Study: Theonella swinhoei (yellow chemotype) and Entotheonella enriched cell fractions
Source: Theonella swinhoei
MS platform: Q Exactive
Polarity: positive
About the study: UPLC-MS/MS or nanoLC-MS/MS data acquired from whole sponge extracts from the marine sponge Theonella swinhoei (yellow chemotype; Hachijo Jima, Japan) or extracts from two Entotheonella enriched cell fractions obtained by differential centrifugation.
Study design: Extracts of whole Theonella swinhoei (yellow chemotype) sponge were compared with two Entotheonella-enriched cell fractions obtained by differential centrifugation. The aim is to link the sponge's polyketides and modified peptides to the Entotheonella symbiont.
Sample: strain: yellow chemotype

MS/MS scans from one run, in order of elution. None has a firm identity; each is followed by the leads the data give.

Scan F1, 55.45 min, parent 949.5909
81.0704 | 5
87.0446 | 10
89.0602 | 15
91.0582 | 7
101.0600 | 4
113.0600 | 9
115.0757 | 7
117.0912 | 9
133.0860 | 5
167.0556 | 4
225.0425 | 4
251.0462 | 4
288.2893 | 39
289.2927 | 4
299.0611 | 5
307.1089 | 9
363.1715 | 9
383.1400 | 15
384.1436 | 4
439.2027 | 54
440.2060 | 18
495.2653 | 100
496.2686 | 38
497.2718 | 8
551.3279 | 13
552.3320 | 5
By mass alone: 89.0602 C4H9O2+, 87.0446 C4H7O2+.

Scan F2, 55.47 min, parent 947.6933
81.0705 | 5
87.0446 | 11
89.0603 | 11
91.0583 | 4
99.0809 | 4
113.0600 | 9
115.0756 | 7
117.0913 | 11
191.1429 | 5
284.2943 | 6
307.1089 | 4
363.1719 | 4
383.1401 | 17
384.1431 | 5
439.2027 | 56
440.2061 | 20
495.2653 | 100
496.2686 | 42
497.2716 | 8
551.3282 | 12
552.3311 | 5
By mass alone: 89.0603 C4H9O2+, 87.0446 C4H7O2+.

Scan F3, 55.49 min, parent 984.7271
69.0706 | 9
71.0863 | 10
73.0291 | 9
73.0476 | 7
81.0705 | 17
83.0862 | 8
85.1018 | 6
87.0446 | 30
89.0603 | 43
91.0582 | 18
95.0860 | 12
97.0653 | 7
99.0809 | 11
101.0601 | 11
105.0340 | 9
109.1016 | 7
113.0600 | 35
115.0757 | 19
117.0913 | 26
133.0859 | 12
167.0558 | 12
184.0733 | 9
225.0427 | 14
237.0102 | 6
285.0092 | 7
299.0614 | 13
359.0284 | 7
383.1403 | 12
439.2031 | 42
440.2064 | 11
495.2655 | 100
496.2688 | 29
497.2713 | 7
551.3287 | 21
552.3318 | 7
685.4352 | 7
By mass alone: 89.0603 C4H9O2+, 87.0446 C4H7O2+, 85.1018 C6H13+, 83.0862 C6H11+, 81.0705 C6H9+, 73.0291 C3H5O2+, 71.0863 C5H11+, 69.0706 C5H9+. Often a marker: 89.0603 (polyethylene glycol unit); isomers are possible.

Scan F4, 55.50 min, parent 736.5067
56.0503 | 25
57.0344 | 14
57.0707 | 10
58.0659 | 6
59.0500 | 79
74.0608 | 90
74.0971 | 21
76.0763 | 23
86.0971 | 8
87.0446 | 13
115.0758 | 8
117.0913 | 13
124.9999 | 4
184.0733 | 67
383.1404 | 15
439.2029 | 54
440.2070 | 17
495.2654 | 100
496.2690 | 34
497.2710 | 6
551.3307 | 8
By mass alone: 87.0446 C4H7O2+, 86.0971 C5H12N+, 76.0763 C3H10NO+, 74.0971 C4H12N+, 74.0608 C3H8NO+, 59.0500 C3H7O+, 58.0659 C3H8N+, 57.0707 C4H9+, 57.0344 C3H5O+, 56.0503 C3H6N+.

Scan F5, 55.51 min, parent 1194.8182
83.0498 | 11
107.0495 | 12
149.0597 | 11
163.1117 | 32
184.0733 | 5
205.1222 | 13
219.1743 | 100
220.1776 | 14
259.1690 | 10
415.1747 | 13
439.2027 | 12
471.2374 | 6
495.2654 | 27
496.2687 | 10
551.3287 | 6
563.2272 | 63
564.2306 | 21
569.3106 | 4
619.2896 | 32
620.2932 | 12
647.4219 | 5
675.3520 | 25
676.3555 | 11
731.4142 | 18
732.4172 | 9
Likely Antioxidant 1010, CC(C)(C)c1cc(CCC(=O)OCC(COC(=O)CCc2cc(C(C)(C)C)c(O)c(C(C)(C)C)c2)(COC(=O)CCc2cc(C(C)(C)C)c(O)c(C(C)(C)C)c2)COC(=O)CCc2cc(C(C)(C)C)c(O)c(C(C)(C)C)c2)cc(C(C)(C)C)c1O (C73H108O12, [M+NH4]+).
Possible structures for C73H108O12 [M+NH4]+ (probability): Antioxidant 1010, CC(C)(C)c1cc(CCC(=O)OCC(COC(=O)CCc2cc(C(C)(C)C)c(O)c(C(C)(C)C)c2)(COC(=O)CCc2cc(C(C)(C)C)c(O)c(C(C)(C)C)c2)COC(=O)CCc2cc(C(C)(C)C)c(O)c(C(C)(C)C)c2)cc(C(C)(C)C)c1O, p=0.81 | other, p=0.19
Fragment ions: 83.0498: C5H7O+ | 107.0495: C7H7O+ hydroxybenzyl | 149.0597: C9H9O2+ | 163.1117: C11H15O+ | 205.1222: C13H17O2+ | 219.1743: C15H23O+ from *Cc1cc(C(C)(C)C)c(O)c(C(C)(C)C)c1 | 259.1690: C17H23O2+ | 675.3520: C40H51O9+ | 731.4142: C44H59O9+

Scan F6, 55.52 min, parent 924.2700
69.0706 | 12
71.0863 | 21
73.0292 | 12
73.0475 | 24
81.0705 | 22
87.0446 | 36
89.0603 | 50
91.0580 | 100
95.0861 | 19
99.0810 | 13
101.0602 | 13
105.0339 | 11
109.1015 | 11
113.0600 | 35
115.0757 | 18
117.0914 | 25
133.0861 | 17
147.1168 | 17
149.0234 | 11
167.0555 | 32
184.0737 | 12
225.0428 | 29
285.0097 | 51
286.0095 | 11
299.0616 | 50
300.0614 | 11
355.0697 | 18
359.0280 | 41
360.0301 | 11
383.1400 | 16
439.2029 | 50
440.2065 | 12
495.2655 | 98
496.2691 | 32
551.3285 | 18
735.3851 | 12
By mass alone: 89.0603 C4H9O2+, 87.0446 C4H7O2+, 81.0705 C6H9+, 73.0292 C3H5O2+, 71.0863 C5H11+, 69.0706 C5H9+. Often a marker: 89.0603 (polyethylene glycol unit); isomers are possible.

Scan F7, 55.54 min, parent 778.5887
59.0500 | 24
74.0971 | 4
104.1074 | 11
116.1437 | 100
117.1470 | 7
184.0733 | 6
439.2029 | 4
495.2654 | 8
By mass alone: 116.1437 C7H18N+, 104.1074 C5H14NO+, 59.0500 C3H7O+.

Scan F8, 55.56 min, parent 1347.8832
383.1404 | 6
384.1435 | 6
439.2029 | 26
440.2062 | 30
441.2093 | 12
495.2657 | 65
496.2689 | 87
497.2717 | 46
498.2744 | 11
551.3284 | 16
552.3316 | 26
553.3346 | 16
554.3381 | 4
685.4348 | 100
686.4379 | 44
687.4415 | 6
The ion is C84H126NaO8P2+. This ion alone may not settle the call.

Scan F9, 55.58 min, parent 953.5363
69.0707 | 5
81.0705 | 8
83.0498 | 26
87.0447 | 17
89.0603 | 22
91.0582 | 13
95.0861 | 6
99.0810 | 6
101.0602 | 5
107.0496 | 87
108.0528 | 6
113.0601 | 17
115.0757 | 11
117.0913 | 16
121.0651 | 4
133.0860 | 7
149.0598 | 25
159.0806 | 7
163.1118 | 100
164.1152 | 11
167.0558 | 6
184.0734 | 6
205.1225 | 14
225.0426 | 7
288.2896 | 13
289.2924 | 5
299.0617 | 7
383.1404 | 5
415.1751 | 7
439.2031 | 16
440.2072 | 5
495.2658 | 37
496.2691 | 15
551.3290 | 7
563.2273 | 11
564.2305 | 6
By mass alone: 89.0603 C4H9O2+, 87.0447 C4H7O2+, 81.0705 C6H9+. Often a marker: 89.0603 (polyethylene glycol unit); isomers are possible.

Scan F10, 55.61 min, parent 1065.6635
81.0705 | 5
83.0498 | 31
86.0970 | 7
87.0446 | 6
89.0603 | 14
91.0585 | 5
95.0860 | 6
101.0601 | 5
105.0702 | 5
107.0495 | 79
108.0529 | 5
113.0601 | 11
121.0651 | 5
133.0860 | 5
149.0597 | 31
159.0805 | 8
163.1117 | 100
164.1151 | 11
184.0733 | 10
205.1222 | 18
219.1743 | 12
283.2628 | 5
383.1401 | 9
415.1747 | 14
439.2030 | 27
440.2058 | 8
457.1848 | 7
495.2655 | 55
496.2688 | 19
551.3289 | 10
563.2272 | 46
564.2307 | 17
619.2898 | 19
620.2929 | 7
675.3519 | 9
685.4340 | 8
By mass alone: 89.0603 C4H9O2+, 87.0446 C4H7O2+, 86.0970 C5H12N+, 81.0705 C6H9+.

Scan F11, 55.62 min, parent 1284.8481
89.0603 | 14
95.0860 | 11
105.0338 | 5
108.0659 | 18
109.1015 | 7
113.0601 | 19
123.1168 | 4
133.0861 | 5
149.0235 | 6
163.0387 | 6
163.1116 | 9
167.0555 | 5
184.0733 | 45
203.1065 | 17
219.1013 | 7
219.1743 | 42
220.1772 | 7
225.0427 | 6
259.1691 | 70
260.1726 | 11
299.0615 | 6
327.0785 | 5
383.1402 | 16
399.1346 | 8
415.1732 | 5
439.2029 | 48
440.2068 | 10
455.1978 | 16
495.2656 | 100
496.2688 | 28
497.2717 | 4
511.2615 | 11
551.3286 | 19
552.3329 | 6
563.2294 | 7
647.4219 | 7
By mass alone: 108.0659 C3H10NO3+, 89.0603 C4H9O2+.

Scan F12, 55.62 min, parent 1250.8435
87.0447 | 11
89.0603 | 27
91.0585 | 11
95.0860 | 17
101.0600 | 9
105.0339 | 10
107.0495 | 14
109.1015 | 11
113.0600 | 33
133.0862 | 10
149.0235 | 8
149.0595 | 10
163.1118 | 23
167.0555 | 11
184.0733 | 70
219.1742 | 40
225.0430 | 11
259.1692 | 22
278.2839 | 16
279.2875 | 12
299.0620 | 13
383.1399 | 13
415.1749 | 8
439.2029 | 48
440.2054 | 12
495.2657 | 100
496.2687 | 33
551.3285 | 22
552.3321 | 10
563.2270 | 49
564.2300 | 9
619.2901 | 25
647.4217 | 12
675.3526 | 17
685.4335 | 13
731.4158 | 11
By mass alone: 89.0603 C4H9O2+, 87.0447 C4H7O2+. Often a marker: 89.0603 (polyethylene glycol unit); isomers are possible.

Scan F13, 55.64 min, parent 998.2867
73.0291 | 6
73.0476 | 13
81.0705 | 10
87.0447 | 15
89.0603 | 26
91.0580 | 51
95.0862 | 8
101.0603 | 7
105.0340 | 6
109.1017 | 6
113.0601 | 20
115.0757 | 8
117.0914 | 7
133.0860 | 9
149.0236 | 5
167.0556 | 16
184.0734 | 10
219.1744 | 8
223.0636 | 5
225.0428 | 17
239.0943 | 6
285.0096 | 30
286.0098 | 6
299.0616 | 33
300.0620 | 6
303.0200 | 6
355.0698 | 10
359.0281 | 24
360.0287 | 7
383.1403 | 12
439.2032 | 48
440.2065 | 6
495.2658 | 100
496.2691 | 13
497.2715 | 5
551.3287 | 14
By mass alone: 89.0603 C4H9O2+, 87.0447 C4H7O2+, 81.0705 C6H9+, 73.0291 C3H5O2+. Often a marker: 89.0603 (polyethylene glycol unit); isomers are possible.

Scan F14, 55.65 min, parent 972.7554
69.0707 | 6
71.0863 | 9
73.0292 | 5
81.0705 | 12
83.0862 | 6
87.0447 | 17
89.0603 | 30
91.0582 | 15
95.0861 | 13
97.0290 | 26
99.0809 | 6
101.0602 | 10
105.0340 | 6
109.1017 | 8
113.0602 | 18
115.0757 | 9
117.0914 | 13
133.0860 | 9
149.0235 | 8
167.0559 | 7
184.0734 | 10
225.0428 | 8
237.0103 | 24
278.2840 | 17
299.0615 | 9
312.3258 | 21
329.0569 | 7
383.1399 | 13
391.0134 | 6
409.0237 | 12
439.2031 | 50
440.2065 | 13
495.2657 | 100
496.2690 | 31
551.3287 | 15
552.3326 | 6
By mass alone: 89.0603 C4H9O2+, 87.0447 C4H7O2+, 83.0862 C6H11+, 81.0705 C6H9+, 73.0292 C3H5O2+, 71.0863 C5H11+, 69.0707 C5H9+. Often a marker: 89.0603 (polyethylene glycol unit); isomers are possible.

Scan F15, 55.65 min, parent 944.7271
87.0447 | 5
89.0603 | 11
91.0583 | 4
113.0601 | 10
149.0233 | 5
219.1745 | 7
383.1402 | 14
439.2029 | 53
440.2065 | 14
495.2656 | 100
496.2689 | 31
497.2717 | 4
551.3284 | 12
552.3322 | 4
By mass alone: 89.0603 C4H9O2+, 87.0447 C4H7O2+.

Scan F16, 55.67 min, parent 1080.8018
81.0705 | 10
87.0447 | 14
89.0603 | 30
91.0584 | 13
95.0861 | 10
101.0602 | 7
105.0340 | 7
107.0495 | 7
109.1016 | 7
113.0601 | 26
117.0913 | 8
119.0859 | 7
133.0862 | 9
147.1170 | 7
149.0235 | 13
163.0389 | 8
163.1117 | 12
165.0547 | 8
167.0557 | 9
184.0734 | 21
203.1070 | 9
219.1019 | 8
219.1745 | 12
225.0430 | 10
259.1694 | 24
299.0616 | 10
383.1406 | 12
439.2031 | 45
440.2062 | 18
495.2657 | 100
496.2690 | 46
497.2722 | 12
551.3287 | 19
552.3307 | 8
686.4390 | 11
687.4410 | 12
By mass alone: 89.0603 C4H9O2+, 87.0447 C4H7O2+, 81.0705 C6H9+. Often a marker: 89.0603 (polyethylene glycol unit); isomers are possible.
